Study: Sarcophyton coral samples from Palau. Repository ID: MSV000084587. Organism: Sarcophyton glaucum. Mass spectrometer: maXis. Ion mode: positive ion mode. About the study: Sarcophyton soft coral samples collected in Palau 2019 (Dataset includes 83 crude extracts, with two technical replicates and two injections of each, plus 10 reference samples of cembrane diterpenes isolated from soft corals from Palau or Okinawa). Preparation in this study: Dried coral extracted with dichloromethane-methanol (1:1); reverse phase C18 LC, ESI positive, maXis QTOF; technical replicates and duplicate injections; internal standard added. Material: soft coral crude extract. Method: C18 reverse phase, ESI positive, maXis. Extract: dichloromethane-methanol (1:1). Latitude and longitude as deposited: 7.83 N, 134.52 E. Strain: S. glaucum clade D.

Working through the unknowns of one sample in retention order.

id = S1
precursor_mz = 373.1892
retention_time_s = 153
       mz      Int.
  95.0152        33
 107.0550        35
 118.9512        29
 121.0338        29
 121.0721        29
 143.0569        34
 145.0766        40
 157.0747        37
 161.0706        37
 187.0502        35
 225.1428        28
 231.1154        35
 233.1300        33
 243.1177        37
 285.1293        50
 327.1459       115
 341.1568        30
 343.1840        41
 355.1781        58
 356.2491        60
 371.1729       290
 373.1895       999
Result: Neutral losses: H2O to 355.1781, C2H6O to 327.1459.

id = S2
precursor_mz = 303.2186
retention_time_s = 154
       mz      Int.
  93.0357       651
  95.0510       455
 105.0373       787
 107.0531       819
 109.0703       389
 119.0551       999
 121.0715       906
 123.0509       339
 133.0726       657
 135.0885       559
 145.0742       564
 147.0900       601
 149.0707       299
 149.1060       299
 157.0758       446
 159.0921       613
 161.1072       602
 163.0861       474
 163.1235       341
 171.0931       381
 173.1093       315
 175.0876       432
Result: Fragments with one fitting formula: 163.1235 C10H15N2+, 161.1072 C10H13N2+, 157.0758 C10H9N2+.

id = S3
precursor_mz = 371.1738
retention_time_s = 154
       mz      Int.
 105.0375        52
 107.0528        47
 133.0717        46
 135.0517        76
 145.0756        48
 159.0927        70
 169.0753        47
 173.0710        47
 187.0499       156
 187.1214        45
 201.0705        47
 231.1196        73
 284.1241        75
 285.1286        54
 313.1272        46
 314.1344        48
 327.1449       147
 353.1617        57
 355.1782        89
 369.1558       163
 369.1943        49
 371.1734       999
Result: Neutral losses: H2O to 353.1617.

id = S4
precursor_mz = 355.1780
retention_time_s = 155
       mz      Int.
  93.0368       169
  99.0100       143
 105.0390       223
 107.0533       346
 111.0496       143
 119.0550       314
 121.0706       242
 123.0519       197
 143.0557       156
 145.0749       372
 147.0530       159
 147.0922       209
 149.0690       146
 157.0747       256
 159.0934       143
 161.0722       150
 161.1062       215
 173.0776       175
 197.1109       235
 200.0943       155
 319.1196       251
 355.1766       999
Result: Not annotated.

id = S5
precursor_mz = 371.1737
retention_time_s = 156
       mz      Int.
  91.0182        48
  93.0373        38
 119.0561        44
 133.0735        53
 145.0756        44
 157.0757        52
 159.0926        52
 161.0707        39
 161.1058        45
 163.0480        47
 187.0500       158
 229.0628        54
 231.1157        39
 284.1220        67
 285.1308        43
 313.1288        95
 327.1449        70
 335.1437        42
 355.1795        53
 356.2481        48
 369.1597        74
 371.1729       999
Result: Fragments with one fitting formula: 157.0757 C10H9N2+.

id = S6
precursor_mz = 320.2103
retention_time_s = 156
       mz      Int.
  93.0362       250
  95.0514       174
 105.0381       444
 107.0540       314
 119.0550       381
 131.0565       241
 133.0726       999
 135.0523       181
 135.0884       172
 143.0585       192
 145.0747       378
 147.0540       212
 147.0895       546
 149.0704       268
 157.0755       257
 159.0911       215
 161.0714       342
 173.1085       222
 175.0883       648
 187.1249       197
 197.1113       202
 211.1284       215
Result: Fragments with one fitting formula: 157.0755 C10H9N2+.

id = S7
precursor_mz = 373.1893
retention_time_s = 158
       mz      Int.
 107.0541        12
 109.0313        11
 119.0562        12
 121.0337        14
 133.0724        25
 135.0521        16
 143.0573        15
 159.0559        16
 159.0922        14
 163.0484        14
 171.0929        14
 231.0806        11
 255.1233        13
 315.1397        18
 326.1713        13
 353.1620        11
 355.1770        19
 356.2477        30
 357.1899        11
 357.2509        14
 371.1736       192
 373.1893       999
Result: Tentative formulas, best first: C17H30N2O5P+, score 0.13.

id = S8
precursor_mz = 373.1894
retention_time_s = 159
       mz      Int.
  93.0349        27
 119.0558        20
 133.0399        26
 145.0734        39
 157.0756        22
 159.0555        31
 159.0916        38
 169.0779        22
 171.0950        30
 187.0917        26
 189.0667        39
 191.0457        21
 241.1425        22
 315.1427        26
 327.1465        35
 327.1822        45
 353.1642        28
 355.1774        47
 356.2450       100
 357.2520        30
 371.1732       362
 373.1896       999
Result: Neutral losses: H2O to 355.1774, CH2O2 to 327.1822. Fragments with one fitting formula: 157.0756 C10H9N2+.

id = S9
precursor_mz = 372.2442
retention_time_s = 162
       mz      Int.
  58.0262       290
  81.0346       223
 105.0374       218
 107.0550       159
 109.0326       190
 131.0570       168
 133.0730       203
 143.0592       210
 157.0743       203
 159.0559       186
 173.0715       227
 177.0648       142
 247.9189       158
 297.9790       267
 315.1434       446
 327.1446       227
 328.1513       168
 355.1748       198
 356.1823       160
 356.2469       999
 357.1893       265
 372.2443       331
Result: Not annotated.

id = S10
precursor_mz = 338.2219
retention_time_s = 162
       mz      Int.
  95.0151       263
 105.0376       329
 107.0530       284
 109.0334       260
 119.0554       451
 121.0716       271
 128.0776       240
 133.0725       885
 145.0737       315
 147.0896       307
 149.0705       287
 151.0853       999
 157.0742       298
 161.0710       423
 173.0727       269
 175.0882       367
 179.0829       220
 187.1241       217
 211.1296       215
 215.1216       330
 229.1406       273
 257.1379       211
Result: Unassigned.

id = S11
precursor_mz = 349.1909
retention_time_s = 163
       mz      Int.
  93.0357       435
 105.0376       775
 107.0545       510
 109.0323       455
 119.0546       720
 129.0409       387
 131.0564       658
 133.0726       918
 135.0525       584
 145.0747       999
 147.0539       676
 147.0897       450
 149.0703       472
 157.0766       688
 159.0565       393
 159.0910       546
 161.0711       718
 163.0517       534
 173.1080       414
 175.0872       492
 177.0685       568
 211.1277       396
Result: Fragments with one fitting formula: 157.0766 C10H9N2+.

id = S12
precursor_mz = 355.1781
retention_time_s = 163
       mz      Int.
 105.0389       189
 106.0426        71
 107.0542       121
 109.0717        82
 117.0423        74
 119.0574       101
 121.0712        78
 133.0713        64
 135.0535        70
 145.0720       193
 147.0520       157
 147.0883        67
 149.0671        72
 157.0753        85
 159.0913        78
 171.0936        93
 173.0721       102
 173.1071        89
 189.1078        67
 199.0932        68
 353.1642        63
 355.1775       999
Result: Fragments with one fitting formula: 173.1071 C11H13N2+.

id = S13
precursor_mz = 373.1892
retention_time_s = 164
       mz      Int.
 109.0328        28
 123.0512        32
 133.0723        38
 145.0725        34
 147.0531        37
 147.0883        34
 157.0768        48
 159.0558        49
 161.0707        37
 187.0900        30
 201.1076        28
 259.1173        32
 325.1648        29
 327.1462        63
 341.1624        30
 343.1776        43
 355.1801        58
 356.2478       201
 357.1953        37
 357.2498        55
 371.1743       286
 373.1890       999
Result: Neutral losses: CH2O to 343.1776, CH4O to 341.1624, C2H6O to 327.1462.

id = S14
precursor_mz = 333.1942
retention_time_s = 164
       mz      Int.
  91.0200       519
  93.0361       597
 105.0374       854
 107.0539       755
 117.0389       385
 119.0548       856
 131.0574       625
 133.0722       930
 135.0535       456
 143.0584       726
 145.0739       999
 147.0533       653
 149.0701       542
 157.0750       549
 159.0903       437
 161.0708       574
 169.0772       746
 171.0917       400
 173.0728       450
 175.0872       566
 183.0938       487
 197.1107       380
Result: Fragments with one fitting formula: 171.0917 C11H11N2+.

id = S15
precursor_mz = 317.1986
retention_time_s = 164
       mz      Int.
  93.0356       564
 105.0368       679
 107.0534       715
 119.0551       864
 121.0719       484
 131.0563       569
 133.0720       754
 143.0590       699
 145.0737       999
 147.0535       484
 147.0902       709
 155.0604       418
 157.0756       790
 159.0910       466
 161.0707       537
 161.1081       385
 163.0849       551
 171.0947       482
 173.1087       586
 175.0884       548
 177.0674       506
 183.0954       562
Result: Fragments with one fitting formula: 157.0756 C10H9N2+.
